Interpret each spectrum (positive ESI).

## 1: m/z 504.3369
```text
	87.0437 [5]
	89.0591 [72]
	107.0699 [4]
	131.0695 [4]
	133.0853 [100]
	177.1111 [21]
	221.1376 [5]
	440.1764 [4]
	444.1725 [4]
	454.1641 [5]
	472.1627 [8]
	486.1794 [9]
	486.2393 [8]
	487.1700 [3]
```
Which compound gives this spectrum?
[M+NH4]+ of C22H46O11; best candidate, uncertain: CCOCCOCCOCCOCCOCCOCCOCCOCCOCCOCCO. Likely class: Organooxygen compounds. (p = 0.60). RT = 3.5 min.
Ranked candidates for C22H46O11 [M+NH4]+: CCOCCOCCOCCOCCOCCOCCOCCOCCOCCOCCO (0.60); OCCOCCOCCOCCOCCCCOCCOCCOCCOCCOCCO (0.03); none of these (0.37)
Annotated peaks: 87.0437: C4H7O2+; 89.0591: C4H9O2+; 133.0853: C6H13O3+; 177.1111: C8H17O4+; 221.1376: C10H21O5+

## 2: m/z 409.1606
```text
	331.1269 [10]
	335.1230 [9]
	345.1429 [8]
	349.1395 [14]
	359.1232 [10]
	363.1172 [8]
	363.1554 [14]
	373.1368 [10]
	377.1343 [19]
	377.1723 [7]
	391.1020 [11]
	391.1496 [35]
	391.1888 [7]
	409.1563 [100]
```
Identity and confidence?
Neutral losses: H2O to 391.1496, CH4O to 377.1343, CH2O2 to 363.1554, C2H4O2 to 349.1395. No confident formula. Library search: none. RT = 2.9 min

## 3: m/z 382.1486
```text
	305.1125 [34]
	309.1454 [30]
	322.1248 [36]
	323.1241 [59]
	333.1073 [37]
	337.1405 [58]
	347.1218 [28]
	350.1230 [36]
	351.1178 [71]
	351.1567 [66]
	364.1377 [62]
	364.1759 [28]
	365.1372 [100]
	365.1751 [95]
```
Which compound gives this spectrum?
Ion formula probably C18H24NO8+. This ion alone may not settle the call. RT = 3.4 min

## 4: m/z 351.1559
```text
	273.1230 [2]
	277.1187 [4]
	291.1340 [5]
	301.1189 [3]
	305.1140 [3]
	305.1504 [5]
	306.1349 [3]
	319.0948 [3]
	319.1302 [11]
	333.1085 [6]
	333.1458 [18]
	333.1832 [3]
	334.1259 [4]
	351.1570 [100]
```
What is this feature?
The ion is C20H24NaO4+. This scan alone may not settle the call. RT = 3.1 min

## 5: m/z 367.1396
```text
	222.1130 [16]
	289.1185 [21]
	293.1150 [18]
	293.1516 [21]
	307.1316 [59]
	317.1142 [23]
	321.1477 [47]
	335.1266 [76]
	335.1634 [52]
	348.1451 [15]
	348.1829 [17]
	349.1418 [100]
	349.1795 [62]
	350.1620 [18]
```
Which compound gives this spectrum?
Reads as metal adduct ion. (p = 0.51). RT = 3.8 min

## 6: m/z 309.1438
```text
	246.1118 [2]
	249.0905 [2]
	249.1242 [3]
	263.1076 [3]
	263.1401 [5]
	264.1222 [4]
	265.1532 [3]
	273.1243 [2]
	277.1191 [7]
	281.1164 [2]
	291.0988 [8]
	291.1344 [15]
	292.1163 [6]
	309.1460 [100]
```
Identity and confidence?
Neutral losses: NH3 to 292.1163, CO2 to 265.1532, CH3NO to 264.1222. No confident formula. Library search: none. RT = 2.9 min

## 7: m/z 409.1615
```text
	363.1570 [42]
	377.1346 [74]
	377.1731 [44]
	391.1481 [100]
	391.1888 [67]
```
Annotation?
Ion formula probably C22H26NaO6+. RT = 3.3 min

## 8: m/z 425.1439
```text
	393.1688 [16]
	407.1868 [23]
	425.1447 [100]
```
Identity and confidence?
Ion formula probably C20H25O10+. This ion alone may not settle the call. RT = 3.6 min

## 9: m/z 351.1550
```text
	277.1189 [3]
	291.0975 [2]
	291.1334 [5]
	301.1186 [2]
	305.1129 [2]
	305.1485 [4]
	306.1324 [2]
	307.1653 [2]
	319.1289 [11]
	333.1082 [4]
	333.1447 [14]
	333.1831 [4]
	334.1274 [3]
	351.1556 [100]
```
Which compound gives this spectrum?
Reads as metal adduct ion. (p = 0.54). RT = 3.3 min

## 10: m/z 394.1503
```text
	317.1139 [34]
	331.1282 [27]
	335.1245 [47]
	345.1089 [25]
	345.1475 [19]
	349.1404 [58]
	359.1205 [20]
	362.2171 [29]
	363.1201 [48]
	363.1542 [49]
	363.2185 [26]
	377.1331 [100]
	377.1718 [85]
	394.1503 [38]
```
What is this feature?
Ion formula probably C19H24NO8+. This scan alone may not settle the call. RT = 3.1 min

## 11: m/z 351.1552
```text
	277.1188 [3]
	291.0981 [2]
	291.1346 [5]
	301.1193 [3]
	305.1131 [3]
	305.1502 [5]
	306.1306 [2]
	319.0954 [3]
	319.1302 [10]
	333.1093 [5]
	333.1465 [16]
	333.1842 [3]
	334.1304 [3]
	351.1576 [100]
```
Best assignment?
Neutral losses: CH2O2 to 305.1502, C2H6O to 305.1131, C2H4O2 to 291.1346. No confident formula. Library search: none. RT = 3.1 min

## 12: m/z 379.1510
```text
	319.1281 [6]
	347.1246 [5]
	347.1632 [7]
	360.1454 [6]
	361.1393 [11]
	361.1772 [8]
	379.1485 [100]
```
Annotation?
Ion C21H24NaO5+, likely [M+Na]+ of C21H24O5; structure open. RT = 3.3 min

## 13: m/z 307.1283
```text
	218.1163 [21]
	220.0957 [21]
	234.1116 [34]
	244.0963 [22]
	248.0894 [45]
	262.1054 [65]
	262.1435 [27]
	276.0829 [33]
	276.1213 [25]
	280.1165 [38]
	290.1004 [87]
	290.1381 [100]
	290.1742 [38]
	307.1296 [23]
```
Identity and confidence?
The ion is C15H19N2O5+. (p = 0.90). RT = 3.1 min.
Annotated peaks: 218.1163: C13H16NO2+ (loss of C2H3NO3); 220.0957: C12H14NO3+ (loss of C3H5NO2); 234.1116: C13H16NO3+ (loss of C2H3NO2); 244.0963: C14H14NO3+ (loss of CH5NO2); 262.1054: C14H16NO4+ (loss of CH3NO); 280.1165: C14H18NO5+ (loss of HCN); 290.1004: C15H16NO5+ (loss of NH3); 307.1296: C15H19N2O5+ precursor

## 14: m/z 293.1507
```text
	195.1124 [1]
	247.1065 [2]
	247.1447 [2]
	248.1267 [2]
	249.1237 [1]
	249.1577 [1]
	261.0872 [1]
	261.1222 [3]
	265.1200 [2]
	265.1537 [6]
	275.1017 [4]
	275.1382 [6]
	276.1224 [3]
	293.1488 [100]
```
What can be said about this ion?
Neutral losses: NH3 to 276.1224, CH2O2 to 247.1447. No confident formula. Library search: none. RT = 2.9 min

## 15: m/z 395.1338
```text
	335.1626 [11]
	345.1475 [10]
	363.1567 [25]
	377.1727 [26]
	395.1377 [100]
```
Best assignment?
Ion formula probably C19H23O9+. This scan alone may not settle the call. RT = 3.6 min

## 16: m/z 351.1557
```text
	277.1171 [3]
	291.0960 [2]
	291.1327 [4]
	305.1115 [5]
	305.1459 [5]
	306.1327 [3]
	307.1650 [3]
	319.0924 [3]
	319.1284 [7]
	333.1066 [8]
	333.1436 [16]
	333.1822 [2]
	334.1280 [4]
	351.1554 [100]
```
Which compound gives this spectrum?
Ion formula probably C17H23N2O6+. (p = 0.75). RT = 2.8 min.
Annotated peaks: 277.1171: C14H17N2O4+ (loss of C3H6O2); 291.0960: C14H15N2O5+ (loss of C3H8O); 291.1327: C15H19N2O4+ (loss of C2H4O2); 305.1115: C15H17N2O5+ (loss of C2H6O); 306.1327: C16H20NO5+ (loss of CH3NO); 319.1284: C16H19N2O5+ (loss of CH4O); 333.1436: C17H21N2O5+ (loss of H2O); 334.1280: C17H20NO6+ (loss of NH3); 351.1554: C17H23N2O6+ precursor

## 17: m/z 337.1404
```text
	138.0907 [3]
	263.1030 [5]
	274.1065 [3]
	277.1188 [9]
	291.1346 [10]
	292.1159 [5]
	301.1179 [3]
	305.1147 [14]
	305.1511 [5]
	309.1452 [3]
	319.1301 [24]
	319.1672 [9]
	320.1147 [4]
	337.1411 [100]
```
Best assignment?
Neutral losses: H2O to 319.1301, CH4O to 305.1147, CH2O2 to 291.1346, C2H4O2 to 277.1188. Fragments with one fitting formula: 138.0907 C8H12NO+. No confident formula. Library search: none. RT = 3.2 min

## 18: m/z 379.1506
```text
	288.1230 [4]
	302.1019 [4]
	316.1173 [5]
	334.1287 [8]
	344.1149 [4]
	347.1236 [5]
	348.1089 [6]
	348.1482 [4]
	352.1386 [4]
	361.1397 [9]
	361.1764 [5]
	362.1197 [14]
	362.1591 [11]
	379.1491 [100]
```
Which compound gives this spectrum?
Reads as metal adduct ion. (p = 0.56). RT = 3.0 min

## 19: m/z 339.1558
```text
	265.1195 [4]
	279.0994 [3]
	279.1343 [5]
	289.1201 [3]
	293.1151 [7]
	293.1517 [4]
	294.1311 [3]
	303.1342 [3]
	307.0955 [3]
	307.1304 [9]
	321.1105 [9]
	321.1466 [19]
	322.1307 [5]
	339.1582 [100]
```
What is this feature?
Neutral losses: 2 H2O to 303.1342, C2H4O2 to 279.1343. No confident formula. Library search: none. RT = 2.8 min

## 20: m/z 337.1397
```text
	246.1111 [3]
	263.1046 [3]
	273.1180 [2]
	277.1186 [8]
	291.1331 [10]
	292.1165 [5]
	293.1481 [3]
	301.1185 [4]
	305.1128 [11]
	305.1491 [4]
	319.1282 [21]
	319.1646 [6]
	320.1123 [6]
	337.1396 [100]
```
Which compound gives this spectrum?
Ion formula probably C16H21N2O6+. (p = 0.81). RT = 2.9 min.
Annotated peaks: 246.1111: C14H16NO3+ (loss of C2H5NO3); 291.1331: C15H19N2O4+ (loss of CH2O2); 292.1165: C15H18NO5+ (loss of CH3NO); 293.1481: C15H21N2O4+ (loss of CO2); 305.1128: C15H17N2O5+ (loss of CH4O); 319.1282: C16H19N2O5+ (loss of H2O); 320.1123: C16H18NO6+ (loss of NH3); 337.1396: C16H21N2O6+ precursor

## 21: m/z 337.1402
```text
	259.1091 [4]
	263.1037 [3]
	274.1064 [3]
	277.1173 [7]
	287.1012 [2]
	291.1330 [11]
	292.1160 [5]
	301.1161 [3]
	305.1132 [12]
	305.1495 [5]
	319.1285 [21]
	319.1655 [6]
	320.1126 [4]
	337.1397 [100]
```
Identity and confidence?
Ion formula probably C16H21N2O6+. (p = 0.81). RT = 2.9 min.
Annotated peaks: 274.1064: C15H16NO4+ (loss of CH5NO2); 277.1173: C14H17N2O4+ (loss of C2H4O2); 287.1012: C15H15N2O4+ (loss of CH6O2); 291.1330: C15H19N2O4+ (loss of CH2O2); 292.1160: C15H18NO5+ (loss of CH3NO); 301.1161: C16H17N2O4+ (loss of 2 H2O); 319.1285: C16H19N2O5+ (loss of H2O); 337.1397: C16H21N2O6+ precursor

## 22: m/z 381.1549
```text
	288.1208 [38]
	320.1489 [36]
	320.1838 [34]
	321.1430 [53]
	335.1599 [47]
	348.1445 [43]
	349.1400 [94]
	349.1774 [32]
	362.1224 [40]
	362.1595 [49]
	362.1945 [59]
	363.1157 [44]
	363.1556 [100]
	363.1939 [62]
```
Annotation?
Ion formula probably C19H25O8+. This scan alone may not settle the call. RT = 3.6 min

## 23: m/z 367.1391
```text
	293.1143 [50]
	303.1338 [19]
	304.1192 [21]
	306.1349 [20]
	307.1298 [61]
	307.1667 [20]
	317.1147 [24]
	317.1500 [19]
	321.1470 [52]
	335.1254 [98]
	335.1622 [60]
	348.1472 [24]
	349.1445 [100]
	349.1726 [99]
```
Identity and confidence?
Reads as metal adduct ion. (p = 0.51). RT = 3.5 min

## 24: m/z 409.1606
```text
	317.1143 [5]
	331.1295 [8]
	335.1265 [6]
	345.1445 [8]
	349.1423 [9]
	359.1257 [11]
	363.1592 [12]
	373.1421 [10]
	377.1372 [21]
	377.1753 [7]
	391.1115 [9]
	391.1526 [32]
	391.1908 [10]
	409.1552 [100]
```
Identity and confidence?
Neutral losses: CH2O2 + H2O to 345.1445. No confident formula. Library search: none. RT = 3.0 min

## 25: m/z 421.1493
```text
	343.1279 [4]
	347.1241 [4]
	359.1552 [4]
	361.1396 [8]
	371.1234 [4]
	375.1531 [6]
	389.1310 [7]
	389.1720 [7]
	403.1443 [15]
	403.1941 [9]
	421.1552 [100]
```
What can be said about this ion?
Ion formula probably C21H25O9+. This scan alone may not settle the call. RT = 3.7 min

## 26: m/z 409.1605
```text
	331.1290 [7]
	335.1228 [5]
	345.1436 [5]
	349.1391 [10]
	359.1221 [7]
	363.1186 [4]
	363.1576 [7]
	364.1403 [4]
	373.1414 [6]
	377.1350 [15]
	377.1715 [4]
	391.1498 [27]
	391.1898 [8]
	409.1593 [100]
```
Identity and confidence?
Ion formula probably C22H26NaO6+. (p = 0.53). RT = 3.1 min.
Annotated peaks: 331.1290: C20H20NaO3+ (loss of C2H6O3); 349.1391: C20H22NaO4+ (loss of C2H4O2); 363.1186: C20H20NaO5+ (loss of C2H6O); 377.1350: C21H22NaO5+ (loss of CH4O); 391.1498: C22H24NaO5+ (loss of H2O); 409.1593: C22H26NaO6+ precursor

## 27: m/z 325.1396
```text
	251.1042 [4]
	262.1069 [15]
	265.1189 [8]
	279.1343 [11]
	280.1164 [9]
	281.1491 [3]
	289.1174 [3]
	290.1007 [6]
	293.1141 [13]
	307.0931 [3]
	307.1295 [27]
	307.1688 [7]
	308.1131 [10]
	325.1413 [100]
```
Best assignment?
Neutral losses: NH3 to 308.1131, H2O to 307.1295, CH3NO to 280.1164, CH2O2 to 279.1343. No confident formula. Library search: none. RT = 2.8 min

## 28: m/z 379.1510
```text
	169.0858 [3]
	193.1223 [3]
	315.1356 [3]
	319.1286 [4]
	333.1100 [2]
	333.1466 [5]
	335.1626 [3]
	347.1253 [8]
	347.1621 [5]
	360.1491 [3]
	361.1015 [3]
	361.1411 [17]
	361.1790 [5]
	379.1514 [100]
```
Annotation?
Ion C21H24NaO5+, likely [M+Na]+ of C21H24O5; structure open. RT = 2.8 min

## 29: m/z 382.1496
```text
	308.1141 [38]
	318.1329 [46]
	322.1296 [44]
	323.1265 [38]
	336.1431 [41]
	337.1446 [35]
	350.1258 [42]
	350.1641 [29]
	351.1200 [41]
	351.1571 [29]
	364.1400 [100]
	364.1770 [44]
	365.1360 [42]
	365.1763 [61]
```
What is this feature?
Neutral losses: CH2O2 to 336.1431, CH2O2 + H2O to 318.1329. No confident formula. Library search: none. RT = 3.6 min

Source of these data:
Source given for the study: environmental samples
Mass spectrometer: Q Exactive
Study design: Deep (>500 m) Pacific Ocean seawater samples from several sites were analysed for refractory dissolved organic matter by untargeted mass spectrometry. The design is descriptive across sampling sites, with blanks and standards as controls.
Setting: California Current Ecosystem, deep water (>500 m)
Material: deep seawater dissolved organic matter
Title: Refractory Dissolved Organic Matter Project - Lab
Tags: dissolved organic matter
